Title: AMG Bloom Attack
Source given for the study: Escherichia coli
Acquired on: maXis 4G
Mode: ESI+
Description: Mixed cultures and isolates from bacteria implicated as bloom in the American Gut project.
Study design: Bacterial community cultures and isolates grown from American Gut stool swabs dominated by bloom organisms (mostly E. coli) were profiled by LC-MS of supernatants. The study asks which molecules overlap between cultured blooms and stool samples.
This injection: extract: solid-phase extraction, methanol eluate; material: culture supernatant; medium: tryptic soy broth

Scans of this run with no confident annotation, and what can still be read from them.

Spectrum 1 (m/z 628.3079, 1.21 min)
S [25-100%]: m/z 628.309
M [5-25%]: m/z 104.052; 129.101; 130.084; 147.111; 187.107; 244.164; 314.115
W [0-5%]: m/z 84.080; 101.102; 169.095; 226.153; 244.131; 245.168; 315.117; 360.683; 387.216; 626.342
C27H46N7O8S+; most likely C27H45N7O8S as [M+H]+. No structure assigned. Likely class: Polypeptides. This scan alone may not settle the call. (p = 0.90).
Peaks: 84.080: C5H10N+ | 104.052: C4H10NS+ | 129.101: C6H13N2O+ | 147.111: C6H15N2O2+ | 187.107: C8H15N2O3+ | 244.164: C11H22N3O3+ | 628.309: C27H46N7O8S+ (precursor)
Candidates for C27H45N7O8S [M+H]+, with the chance of each: CSCCC(NC(=O)C(C)NC(=O)C1CCC(=O)N1)C(=O)NC(C)C(=O)N1CCCC1C(=O)NC(CCCCN)C(=O)O (in silico), p=0.18 | something else, p=0.82

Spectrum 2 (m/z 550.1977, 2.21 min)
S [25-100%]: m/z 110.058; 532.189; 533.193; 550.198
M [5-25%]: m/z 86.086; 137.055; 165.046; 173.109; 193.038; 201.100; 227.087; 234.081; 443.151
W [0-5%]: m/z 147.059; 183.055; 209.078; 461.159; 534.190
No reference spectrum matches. Ranked ion formulas (unconfirmed): C29H29FN3O7+ (93% of fragment height). Precursor loses H2O to 532.189.

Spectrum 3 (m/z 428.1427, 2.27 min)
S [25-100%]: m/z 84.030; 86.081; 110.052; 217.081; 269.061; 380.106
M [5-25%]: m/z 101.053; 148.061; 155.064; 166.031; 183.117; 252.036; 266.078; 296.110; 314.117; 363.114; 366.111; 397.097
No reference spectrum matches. Formula: undetermined. Precursor loses CH5N to 397.097.

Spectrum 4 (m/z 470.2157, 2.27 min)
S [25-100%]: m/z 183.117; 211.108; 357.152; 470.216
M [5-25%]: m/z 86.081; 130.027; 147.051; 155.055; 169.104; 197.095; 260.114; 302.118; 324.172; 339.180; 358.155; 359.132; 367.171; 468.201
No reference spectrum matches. Ranked ion formulas (unconfirmed): C18H36N3O9S+ (91% of fragment height).

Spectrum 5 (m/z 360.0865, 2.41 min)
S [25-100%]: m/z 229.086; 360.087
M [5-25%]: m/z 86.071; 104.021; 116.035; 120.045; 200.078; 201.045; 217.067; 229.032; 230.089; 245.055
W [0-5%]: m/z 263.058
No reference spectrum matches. Ranked ion formulas (unconfirmed): C13H18N3O7S+ (95% of fragment height).

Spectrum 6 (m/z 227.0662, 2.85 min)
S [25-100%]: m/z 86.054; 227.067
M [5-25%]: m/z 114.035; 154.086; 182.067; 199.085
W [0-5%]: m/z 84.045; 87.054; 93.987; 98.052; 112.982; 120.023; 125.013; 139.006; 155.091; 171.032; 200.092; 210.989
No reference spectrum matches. Formula: undetermined. Low-mass fragments fit 87.054 C3H7N2O+, 84.045 C4H6NO+.

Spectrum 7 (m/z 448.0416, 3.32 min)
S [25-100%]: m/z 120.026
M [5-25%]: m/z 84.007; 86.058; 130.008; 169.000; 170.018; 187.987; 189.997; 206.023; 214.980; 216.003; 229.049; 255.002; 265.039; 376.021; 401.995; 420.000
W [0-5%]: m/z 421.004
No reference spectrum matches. Formula: undetermined. Low-mass fragments fit 84.007 C3H2NO2+.

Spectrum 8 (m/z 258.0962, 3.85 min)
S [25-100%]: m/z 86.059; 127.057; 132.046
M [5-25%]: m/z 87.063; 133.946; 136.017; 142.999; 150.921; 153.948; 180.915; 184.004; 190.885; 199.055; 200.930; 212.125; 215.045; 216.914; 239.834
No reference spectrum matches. Ranked ion formulas (unconfirmed): C15H16NOS+ (42% of fragment height); C11H16NO6+ (34% of fragment height). Low-mass fragments fit 86.059 C4H8NO+.

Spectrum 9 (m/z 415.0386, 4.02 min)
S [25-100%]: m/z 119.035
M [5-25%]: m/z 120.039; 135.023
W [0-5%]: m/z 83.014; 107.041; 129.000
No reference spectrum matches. Ranked ion formulas (unconfirmed): C14H17N4O5P2S+ (94% of fragment height).

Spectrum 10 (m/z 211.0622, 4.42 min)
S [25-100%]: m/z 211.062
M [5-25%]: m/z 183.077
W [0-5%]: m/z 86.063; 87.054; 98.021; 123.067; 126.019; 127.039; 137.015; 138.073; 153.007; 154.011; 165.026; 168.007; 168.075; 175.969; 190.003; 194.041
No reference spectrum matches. Formula: undetermined.

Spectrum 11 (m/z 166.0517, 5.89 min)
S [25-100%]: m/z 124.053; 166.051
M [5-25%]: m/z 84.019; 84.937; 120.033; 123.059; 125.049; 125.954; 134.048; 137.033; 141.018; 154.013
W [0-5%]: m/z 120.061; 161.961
Best ion formula, uncertain: C8H8NO3+. This scan alone may not settle the call.
